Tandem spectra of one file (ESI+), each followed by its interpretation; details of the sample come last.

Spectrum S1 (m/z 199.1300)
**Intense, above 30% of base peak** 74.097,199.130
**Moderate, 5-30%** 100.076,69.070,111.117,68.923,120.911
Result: Not annotated. Retention time: 12.9 min.

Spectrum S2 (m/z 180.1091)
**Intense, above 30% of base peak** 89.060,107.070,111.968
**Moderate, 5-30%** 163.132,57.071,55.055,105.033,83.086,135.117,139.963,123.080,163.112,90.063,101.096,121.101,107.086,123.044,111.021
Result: Low-mass fragments fit 107.070 C4H11O3+, 83.086 C6H11+. Retention time: 7.7 min.

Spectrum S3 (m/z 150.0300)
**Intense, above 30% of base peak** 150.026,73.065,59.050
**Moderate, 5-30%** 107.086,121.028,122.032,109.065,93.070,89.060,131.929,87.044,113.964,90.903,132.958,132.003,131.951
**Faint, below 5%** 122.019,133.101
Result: Low-mass fragments fit 89.060 C4H9O2+, 87.044 C4H7O2+. Often a marker: 89.060 (polyethylene glycol unit); isomers are possible. Retention time: 3.9 min.

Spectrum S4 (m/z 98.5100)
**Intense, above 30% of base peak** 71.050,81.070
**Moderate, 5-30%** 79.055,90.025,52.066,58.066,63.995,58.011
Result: Unknown. Retention time: 9.1 min.

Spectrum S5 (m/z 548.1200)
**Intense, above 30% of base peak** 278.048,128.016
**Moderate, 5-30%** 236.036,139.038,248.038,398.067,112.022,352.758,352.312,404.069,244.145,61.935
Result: Tentative formulas, best first: C25H26NO11S+ (85% of fragment height). Retention time: 7.0 min.

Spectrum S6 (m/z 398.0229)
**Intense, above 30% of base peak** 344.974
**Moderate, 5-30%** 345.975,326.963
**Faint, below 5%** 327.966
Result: Tentative formulas, best first: C15H10F2N3O6S+ (67% of fragment height). Retention time: 7.5 min.

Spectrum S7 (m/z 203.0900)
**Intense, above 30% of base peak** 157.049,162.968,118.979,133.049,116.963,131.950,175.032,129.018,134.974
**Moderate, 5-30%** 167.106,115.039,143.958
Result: Precursor loses C2H6O to 157.049. Low-mass fragments fit 115.039 C5H7O3+. Retention time: 4.5 min.

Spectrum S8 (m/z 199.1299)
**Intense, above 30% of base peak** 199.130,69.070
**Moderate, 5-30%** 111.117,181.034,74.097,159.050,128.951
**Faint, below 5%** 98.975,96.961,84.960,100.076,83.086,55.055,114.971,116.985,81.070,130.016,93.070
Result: No annotation. Retention time: 1.3 min.

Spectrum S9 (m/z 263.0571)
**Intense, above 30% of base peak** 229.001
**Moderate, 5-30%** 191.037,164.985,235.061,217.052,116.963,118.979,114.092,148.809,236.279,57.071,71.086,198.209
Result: Precursor loses CO to 235.061, CH2O2 to 217.052. Low-mass fragments fit 71.086 C5H11+, 57.071 C4H9+. Retention time: 2.0 min.

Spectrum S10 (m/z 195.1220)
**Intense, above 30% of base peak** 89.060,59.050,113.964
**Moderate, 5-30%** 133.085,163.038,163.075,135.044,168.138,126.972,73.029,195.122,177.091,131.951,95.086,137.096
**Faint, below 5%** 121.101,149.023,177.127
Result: Likely formula C8H18O5 ([M+H]+, ion C8H19O5+). Confidence 0.83. Retention time: 7.9 min.
Peak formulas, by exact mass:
195.122 C8H19O5+ precursor
133.085 C6H13O3+
95.086 C7H11+
89.060 C4H9O2+
73.029 C3H5O2+
59.050 C3H7O+

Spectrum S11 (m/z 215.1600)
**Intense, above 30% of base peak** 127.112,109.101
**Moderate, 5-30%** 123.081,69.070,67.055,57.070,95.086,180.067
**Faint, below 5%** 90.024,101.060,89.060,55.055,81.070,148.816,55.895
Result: Low-mass fragments fit 69.070 C5H9+, 67.055 C5H7+, 57.070 C4H9+. Retention time: 3.5 min.

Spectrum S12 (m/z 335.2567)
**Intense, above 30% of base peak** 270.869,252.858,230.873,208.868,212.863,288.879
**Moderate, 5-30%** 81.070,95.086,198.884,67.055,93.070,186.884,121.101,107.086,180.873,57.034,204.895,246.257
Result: Low-mass fragments fit 121.101 C9H13+, 107.086 C8H11+, 95.086 C7H11+, 93.070 C7H9+, 81.070 C6H9+, 67.055 C5H7+, 57.034 C3H5O+. Retention time: 14.2 min.

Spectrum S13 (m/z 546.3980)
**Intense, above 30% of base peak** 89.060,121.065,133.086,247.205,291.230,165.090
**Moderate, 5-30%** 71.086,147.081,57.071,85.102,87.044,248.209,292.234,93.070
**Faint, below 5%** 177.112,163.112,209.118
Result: Tentatively CCCCCCCCCc1ccc(OCCOCCOCCOCCOCCOCCOCCO)cc1 or a related isomer (C29H52O8, [M+NH4]+). Likely class: Benzene and substituted derivatives. Confidence 0.52. Retention time: 9.8 min.
Possible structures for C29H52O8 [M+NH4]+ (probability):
CCCCCCCCCc1ccc(OCCOCCOCCOCCOCCOCCOCCO)cc1, p=0.22
CCCCCCC(C)(C)c1ccc(OCCOCCOCCOCCOCCOCCOCCO)cc1, p=0.18
something else, p=0.60
Peak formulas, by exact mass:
291.230 C19H31O2+
247.205 C17H27O+
209.118 C12H17O3+
165.090 C10H13O2+
163.112 C11H15O+
147.081 C10H11O+
121.065 C8H9O+
93.070 C7H9+
87.044 C4H7O2+
85.102 C6H13+
71.086 C5H11+
57.071 C4H9+

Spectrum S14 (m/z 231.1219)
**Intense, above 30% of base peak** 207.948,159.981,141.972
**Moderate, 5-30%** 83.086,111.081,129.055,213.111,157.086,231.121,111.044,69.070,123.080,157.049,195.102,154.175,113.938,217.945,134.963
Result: Composition C11H19O5+; not identified further. A better scan would help confirm this. Much of the strong signal is not assigned to this ion. Retention time: 7.5 min.

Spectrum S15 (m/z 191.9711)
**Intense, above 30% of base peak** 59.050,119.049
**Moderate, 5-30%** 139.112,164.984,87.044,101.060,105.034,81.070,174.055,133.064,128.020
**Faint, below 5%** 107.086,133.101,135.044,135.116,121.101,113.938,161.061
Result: Unassigned. Retention time: 8.0 min.

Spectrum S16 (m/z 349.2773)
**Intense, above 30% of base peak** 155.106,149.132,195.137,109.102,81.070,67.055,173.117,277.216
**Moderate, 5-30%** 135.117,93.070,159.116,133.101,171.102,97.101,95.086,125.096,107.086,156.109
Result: Low-mass fragments fit 149.132 C11H17+, 135.117 C10H15+, 133.101 C10H13+, 109.102 C8H13+, 107.086 C8H11+, 97.101 C7H13+, 95.086 C7H11+, 93.070 C7H9+, 81.070 C6H9+, 67.055 C5H7+. Retention time: 8.4 min.

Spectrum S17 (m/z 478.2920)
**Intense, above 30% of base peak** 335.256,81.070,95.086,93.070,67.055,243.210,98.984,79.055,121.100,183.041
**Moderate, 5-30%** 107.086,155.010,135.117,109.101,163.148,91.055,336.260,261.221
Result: Low-mass fragments fit 163.148 C12H19+, 135.117 C10H15+, 109.101 C8H13+, 107.086 C8H11+, 95.086 C7H11+, 93.070 C7H9+, 91.055 C7H7+, 81.070 C6H9+, 79.055 C6H7+, 67.055 C5H7+. Often a marker: 91.055 (benzyl or tropylium); isomers are possible. Tentative formulas, best first: C23H45NO7P+ (100% of fragment height). Retention time: 14.0 min.

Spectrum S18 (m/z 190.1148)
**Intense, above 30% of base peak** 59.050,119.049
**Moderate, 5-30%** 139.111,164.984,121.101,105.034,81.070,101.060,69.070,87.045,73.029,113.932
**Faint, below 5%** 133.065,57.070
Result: Tentatively Azelaic acid, O=C(O)CCCCCCCC(=O)O (C9H16O4, [M+H]+). The selected precursor is its M+1 isotope peak. Confidence 0.57. Retention time: 8.1 min.

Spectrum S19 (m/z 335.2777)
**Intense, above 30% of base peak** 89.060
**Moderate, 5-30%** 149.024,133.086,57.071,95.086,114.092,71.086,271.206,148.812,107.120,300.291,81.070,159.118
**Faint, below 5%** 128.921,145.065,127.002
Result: Tentative composition C18H39O5+. A better scan would help confirm this. Confidence 0.72. Retention time: 9.5 min.
Possible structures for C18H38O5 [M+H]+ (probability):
2-[2-[2-(2-decoxyethoxy)ethoxy]ethoxy]ethanol, CCCCCCCCCCOCCOCCOCCOCCO, p=0.29
something else, p=0.71
Peak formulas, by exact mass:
159.118 C12H15+
95.086 C7H11+
81.070 C6H9+
71.086 C5H11+
57.071 C4H9+

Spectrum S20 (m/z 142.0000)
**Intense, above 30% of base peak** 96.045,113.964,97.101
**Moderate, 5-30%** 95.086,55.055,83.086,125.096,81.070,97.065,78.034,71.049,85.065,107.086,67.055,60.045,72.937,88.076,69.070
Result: Unassigned. Retention time: 3.0 min.

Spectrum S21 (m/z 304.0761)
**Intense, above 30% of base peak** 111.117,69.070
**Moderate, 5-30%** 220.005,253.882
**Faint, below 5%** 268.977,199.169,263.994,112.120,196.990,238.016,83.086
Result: Low-mass fragments fit 69.070 C5H9+. Retention time: 7.5 min.

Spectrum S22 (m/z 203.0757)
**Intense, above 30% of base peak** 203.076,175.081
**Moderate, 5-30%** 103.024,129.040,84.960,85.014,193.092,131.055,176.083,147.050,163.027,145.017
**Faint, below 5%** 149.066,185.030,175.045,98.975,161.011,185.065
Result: Precursor loses CO to 175.081. Tentative formulas, best first: C6H11N4O4+ (58% of fragment height). Top candidate: [M+H]+ of C6H10N4O4. If C6H11N4O4+: fragment formulas: 175.081 C5H11N4O3+, 175.045 C4H7N4O4+. Retention time: 1.2 min.

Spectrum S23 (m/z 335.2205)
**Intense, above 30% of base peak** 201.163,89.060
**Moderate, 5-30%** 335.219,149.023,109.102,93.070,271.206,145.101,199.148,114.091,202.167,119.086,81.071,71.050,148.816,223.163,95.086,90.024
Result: Likely formula C20H30O4 ([M+H]+, ion C20H31O4+). A better scan would help confirm this. Confidence 0.92. Retention time: 9.2 min.
Peak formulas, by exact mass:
335.219 C20H31O4+ precursor
271.206 C19H27O+
201.163 C15H21+
199.148 C15H19+
149.023 C8H5O3+
145.101 C11H13+
119.086 C9H11+
109.102 C8H13+
95.086 C7H11+
93.070 C7H9+
81.071 C6H9+
71.050 C4H7O+

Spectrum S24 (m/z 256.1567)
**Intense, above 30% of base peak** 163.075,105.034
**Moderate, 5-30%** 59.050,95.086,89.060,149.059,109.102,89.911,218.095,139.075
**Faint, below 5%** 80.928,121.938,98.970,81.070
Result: Low-mass fragments fit 109.102 C8H13+, 95.086 C7H11+, 89.060 C4H9O2+, 59.050 C3H7O+. Retention time: 8.6 min.

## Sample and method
Listed for the study as a whole: Bacteria, Fungi
Acquired on: Q Exactive Plus
Study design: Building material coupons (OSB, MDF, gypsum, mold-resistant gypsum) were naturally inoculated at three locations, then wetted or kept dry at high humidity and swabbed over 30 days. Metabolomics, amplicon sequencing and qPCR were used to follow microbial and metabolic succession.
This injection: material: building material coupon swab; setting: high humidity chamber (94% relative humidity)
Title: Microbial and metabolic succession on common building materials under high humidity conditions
